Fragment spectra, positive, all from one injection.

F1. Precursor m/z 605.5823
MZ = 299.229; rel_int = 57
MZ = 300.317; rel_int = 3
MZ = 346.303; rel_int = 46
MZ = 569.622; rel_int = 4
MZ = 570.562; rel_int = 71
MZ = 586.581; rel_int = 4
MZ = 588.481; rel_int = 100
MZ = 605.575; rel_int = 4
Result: Reads as inorganic or metal-containing ion. This scan alone may not settle the call. (p = 0.78). Elutes at 22.6 min.

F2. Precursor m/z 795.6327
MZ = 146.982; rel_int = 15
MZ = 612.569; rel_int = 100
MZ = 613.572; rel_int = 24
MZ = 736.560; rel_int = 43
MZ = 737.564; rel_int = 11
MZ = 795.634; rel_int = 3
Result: C44H89N2NaO6P+; most likely C44H89N2O6P as [M+Na]+. No structure assigned. Likely class: Sphingolipids. (p = 0.78). Elutes at 22.6 min.
Annotated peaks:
- 795.634 C44H89N2NaO6P+ (precursor)
- 736.560 C41H80NNaO6P+ (loss of C3H9N)
- 146.982 C2H5NaO4P+

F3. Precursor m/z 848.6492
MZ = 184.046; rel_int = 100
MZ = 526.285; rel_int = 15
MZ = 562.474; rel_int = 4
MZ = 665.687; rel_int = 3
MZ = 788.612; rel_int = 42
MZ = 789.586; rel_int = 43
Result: Tentative composition C50H91NO7P+. This scan alone may not settle the call. Elutes at 22.7 min.

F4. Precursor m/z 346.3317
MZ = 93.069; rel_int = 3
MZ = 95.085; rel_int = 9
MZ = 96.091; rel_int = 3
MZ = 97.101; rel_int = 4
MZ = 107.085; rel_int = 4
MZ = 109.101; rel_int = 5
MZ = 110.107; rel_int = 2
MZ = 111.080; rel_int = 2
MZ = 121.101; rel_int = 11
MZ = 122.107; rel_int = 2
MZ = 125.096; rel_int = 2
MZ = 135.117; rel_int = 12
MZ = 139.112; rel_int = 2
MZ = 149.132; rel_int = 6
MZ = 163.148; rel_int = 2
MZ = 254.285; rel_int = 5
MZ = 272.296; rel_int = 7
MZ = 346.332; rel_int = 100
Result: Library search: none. Ranked ion formulas (unconfirmed): C20H44NO3+ 0.23. Small ions: 139.112 C9H15O+, 135.117 C10H15+, 125.096 C8H13O+, 121.101 C9H13+, 111.080 C7H11O+, 109.101 C8H13+, 107.085 C8H11+, 97.101 C7H13+, 95.085 C7H11+, 93.069 C7H9+. Elutes at 22.7 min.

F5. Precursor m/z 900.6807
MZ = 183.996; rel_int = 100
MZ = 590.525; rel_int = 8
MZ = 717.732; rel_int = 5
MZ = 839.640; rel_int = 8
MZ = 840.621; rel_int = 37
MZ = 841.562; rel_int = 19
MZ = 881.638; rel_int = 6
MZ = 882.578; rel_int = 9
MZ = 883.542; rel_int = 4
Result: Tentative composition C54H95NO7P+. This scan alone may not settle the call. Elutes at 22.7 min.

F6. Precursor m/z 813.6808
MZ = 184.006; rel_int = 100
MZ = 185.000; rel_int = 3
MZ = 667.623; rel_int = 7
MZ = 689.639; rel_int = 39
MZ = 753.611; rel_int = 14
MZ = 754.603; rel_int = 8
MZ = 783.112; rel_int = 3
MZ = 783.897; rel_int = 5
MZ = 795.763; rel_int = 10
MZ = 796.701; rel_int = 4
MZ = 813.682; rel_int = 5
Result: The ion is C47H94N2O6P+. This scan alone may not settle the call. Elutes at 22.8 min.

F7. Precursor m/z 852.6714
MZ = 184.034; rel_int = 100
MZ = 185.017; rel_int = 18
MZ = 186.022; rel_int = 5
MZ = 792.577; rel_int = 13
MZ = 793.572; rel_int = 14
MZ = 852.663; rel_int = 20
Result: Tentative composition C50H93NO7P+. What was isolated is the M+2 isotope of that ion. Elutes at 22.8 min.

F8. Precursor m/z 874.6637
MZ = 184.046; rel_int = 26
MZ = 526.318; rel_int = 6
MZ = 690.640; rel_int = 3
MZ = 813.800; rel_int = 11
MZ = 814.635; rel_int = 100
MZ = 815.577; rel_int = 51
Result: Tentative composition C52H93NO7P+. This scan alone may not settle the call. Much of the strong signal is not assigned to this ion. Elutes at 22.8 min.

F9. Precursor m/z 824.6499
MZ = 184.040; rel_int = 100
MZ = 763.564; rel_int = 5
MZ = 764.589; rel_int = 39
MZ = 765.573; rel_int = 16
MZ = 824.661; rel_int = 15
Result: Tentative composition C48H91NO7P+. This scan alone may not settle the call. Elutes at 22.9 min.

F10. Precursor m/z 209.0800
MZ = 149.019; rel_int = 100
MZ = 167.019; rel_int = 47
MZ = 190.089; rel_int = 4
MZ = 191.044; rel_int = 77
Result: Tentative composition C11H13O4+. Much of the strong signal is not assigned to this ion. Elutes at 22.9 min.

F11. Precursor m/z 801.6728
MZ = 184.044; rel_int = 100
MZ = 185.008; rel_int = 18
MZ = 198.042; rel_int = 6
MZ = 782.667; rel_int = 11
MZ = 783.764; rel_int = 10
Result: A weak lead: SM 41:2;O2, C46H91N2O6P, [M+H]+. What was isolated is the M+2 isotope of that ion. (p = 0.54). Elutes at 22.9 min.

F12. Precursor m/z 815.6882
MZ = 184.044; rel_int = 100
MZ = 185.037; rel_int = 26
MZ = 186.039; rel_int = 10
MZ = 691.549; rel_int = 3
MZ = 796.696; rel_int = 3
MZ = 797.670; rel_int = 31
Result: Likely the lipid SM 42:2;O2 (C47H93N2O6P, [M+H]+). What was isolated is the M+2 isotope of that ion. (p = 0.83). Elutes at 22.9 min.

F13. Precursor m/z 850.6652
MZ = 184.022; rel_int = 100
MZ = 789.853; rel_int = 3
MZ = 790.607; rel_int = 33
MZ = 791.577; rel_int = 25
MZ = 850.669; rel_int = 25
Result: Tentative composition C50H93NO7P+. This scan alone may not settle the call. Much of the strong signal is not assigned to this ion. Elutes at 23.0 min.

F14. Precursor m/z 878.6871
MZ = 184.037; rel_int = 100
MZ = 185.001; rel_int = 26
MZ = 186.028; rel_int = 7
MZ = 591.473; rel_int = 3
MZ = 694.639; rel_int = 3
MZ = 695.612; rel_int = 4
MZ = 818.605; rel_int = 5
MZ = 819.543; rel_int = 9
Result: A weak lead: PC O-44:6, C52H94NO7P, [M+H]+. What was isolated is the M+2 isotope of that ion. (p = 0.52). Elutes at 23.0 min.

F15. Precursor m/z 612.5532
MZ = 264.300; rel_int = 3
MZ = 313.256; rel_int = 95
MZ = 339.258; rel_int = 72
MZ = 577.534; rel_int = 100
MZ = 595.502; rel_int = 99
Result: The ion is C37H74NO5+. Much of the strong signal is not assigned to this ion. Elutes at 23.2 min.

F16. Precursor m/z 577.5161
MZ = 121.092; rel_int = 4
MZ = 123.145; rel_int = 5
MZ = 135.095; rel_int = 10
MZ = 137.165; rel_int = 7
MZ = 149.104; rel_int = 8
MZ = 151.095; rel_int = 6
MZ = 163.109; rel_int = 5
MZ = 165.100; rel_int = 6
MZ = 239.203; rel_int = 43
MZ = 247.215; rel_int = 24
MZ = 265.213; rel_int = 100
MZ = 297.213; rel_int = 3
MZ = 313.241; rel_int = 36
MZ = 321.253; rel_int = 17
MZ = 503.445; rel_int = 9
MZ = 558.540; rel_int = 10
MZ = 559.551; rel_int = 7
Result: Tentative composition C37H69O4+. This scan alone may not settle the call. Elutes at 23.2 min.

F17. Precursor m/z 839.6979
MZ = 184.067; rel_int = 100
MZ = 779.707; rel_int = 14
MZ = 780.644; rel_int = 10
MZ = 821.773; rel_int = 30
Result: Tentative composition C49H96N2O6P+. This scan alone may not settle the call. Much of the strong signal is not assigned to this ion. Elutes at 23.2 min.

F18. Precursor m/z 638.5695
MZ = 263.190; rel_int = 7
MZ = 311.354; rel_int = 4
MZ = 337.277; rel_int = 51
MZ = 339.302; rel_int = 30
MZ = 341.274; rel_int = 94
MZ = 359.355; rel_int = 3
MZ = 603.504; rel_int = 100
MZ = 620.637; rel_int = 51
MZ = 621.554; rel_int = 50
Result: Tentative composition C39H76NO5+. Much of the strong signal is not assigned to this ion. Elutes at 23.5 min.

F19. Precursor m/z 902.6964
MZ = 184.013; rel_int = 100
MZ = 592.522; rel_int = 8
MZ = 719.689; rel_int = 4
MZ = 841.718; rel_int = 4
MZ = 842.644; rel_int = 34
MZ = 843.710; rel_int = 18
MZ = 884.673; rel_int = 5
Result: Likely the lipid PC O-46:7 (C54H96NO7P, [M+H]+). This scan alone may not settle the call. (p = 0.75). Elutes at 23.5 min.
Annotated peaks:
- 842.644 C51H89NO6P+ (loss of C3H8O)
- 719.689 C47H91O4+

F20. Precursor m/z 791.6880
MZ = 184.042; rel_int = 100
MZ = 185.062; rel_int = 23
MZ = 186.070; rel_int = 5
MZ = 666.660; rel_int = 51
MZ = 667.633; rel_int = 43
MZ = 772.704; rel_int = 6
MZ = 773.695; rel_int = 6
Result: Tentative composition C45H94N2O6P+. What was isolated is the M+2 isotope of that ion. Elutes at 23.6 min.

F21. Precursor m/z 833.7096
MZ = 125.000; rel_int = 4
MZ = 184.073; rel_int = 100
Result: C47H98N2O7P+; most likely C47H97N2O7P as [M+H]+. No structure assigned. This scan alone may not settle the call. (p = 0.78). Elutes at 23.6 min.
Annotated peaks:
- 184.073 C5H15NO4P+

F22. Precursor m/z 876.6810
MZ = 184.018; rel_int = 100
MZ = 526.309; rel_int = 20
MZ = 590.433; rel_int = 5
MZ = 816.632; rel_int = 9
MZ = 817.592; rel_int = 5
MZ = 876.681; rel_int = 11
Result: Tentative composition C52H95NO7P+. This scan alone may not settle the call. Much of the strong signal is not assigned to this ion. Elutes at 23.6 min.

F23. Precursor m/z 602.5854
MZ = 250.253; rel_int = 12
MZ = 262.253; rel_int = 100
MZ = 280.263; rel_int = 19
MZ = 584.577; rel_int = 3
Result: A weak lead: Cer 40:2;O2, C40H77NO3, [M+H-H2O]+. (p = 0.67). Elutes at 23.6 min.
Annotated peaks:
- 280.263 C18H34NO+
- 262.253 C18H32N+
- 250.253 C17H32N+

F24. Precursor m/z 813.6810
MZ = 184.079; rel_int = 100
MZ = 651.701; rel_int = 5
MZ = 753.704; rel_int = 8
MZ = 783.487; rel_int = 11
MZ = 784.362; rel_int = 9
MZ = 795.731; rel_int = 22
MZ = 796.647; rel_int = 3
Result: The ion is C47H94N2O6P+. This scan alone may not settle the call. Much of the strong signal is not assigned to this ion. Elutes at 23.7 min.

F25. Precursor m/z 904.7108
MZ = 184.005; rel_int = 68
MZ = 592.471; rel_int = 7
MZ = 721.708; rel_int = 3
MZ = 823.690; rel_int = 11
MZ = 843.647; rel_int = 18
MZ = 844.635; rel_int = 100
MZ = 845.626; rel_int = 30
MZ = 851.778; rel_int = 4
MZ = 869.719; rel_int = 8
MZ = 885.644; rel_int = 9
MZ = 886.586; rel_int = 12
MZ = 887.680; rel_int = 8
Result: Likely the lipid PC O-46:6 (C54H98NO7P, [M+H]+). This scan alone may not settle the call. (p = 0.71). Elutes at 23.8 min.
Annotated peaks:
- 844.635 C51H89O7P+•
- 843.647 C51H90NO6P+•
- 823.690 C50H96O6P+ (loss of C4H3NO)
- 592.471 C32H67NO6P+

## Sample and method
Organism: Homo sapiens
Instrument: LTQ Velos ETD
Sample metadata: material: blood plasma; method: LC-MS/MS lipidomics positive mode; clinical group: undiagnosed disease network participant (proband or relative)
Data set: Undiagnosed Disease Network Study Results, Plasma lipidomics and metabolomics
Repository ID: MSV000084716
